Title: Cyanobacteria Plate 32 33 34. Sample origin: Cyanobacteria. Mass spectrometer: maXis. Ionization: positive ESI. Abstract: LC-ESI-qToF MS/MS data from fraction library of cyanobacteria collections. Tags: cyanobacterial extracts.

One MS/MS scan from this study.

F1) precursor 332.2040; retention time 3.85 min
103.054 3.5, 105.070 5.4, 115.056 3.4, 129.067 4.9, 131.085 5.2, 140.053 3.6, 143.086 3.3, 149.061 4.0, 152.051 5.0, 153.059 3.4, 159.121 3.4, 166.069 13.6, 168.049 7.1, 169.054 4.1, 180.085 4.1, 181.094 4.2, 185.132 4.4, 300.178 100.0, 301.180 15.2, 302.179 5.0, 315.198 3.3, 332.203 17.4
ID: Best ion formula, uncertain: C20H30NOS+.
Peak assignments: m/z 332.203 C20H30NOS+ precursor; m/z 300.178 C19H26NS+ (loss of CH4O); m/z 185.132 C14H17+; m/z 180.085 C10H14NS+; m/z 168.049 C8H10NOS+; m/z 131.085 C10H11+; m/z 105.070 C8H9+
